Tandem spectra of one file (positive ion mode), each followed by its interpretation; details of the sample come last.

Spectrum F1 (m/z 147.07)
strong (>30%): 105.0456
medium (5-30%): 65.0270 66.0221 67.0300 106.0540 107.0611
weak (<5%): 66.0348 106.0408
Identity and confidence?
Formula: undetermined. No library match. It comes off at 17.3 min. CE 30.

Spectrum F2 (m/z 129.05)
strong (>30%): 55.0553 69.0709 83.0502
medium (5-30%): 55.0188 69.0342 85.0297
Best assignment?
Small ions: 69.0709 C5H9+, 55.0553 C4H7+. Formula: undetermined. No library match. It comes off at 17.3 min. CE 30.

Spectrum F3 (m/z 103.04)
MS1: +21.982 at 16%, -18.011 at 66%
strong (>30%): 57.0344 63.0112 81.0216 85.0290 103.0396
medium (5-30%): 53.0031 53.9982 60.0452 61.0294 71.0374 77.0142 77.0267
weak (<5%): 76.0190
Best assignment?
Small ions: 85.0290 C4H5O2+, 61.0294 C2H5O2+, 57.0344 C3H5O+. Formula: undetermined. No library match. It comes off at 17.3 min. CE 30.

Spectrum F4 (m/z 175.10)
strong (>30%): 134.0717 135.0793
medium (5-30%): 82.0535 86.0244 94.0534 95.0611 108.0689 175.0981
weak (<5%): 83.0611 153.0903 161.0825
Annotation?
Small ions: 134.0717 C7H8N3+, 95.0611 C5H7N2+. Formula: undetermined. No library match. It comes off at 17.3 min. CE 30.

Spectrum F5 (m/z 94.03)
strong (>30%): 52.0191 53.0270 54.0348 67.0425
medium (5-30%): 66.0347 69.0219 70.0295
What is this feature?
Small ions: 66.0347 C4H4N+, 54.0348 C3H4N+, 52.0191 C3H2N+. Formula: undetermined. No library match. The spectrum may be mixed. It comes off at 17.3 min. CE 30.

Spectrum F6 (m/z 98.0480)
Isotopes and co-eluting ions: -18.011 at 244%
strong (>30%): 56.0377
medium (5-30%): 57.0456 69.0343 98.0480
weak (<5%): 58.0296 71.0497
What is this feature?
Small ions: 69.0343 C4H5O+, 57.0456 C2H5N2+. Formula: undetermined. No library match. It comes off at 17.3 min. CE 30.

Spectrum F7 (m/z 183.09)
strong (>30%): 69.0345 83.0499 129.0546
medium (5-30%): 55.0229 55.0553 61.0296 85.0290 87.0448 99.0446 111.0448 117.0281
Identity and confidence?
Small ions: 111.0448 C6H7O2+, 61.0296 C2H5O2+, 55.0553 C4H7+. Formula: undetermined. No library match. It comes off at 17.3 min. CE 30.

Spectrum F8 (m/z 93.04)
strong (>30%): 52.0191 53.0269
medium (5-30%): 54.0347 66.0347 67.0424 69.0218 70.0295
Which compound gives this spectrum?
Formula: undetermined. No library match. The spectrum may be mixed. It comes off at 17.3 min. CE 30.

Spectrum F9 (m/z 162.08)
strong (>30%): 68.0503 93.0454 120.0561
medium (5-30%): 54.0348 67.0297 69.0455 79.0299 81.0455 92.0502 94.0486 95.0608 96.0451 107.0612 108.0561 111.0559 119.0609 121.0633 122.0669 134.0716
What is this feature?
Small ions: 119.0609 C7H7N2+, 107.0612 C6H7N2+, 96.0451 C5H6NO+, 95.0608 C5H7N2+, 93.0454 C5H5N2+, 92.0502 C6H6N+, 81.0455 C4H5N2+, 69.0455 C3H5N2+, 68.0503 C4H6N+, 67.0297 C3H3N2+, 54.0348 C3H4N+. Formula: undetermined. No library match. The spectrum may be mixed. It comes off at 17.3 min. CE 30.

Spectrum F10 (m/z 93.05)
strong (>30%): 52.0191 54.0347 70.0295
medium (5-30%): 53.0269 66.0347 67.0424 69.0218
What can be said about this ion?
Formula: undetermined. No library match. It comes off at 17.3 min. CE 30.

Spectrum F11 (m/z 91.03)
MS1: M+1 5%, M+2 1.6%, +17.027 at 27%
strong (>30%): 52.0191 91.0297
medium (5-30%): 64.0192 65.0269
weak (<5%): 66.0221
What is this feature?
Small ions: 64.0192 C4H2N+. Formula: undetermined. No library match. It comes off at 17.4 min. CE 30.

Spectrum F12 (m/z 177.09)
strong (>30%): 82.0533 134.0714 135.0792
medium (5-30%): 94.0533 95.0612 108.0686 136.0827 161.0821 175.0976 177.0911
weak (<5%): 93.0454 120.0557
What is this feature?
Small ions: 134.0714 C7H8N3+. Formula: undetermined. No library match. The spectrum may be mixed. It comes off at 17.3 min. CE 30.

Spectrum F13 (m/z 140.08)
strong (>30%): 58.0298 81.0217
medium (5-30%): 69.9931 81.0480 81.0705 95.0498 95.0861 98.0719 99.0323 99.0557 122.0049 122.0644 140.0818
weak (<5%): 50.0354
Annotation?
Small ions: 58.0298 C2H4NO+. Formula: undetermined. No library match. The spectrum may be mixed. It comes off at 17.3 min. CE 30.

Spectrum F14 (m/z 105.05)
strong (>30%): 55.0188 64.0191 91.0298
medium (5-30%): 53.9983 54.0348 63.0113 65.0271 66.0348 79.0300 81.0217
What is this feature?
Formula: undetermined. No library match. It comes off at 17.4 min. CE 30.

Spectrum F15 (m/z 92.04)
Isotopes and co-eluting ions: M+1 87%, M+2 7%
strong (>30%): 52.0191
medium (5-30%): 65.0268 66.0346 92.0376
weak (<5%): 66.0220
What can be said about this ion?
Formula: undetermined. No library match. It comes off at 17.3 min. CE 30.

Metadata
Organism: Zea mays
Instrument: Thermo Q Exactive Orbitrap
This injection: treatment: control temperature (normal day / normal night); material: Maize kernel; method: positive mode; time: 16 days after pollination; chromatography: Reversed phase; ACE Excel 2 C18-PFP (100 x 2.1mm, 2um)
Title: 2014 Biotron Experiment Metabolites
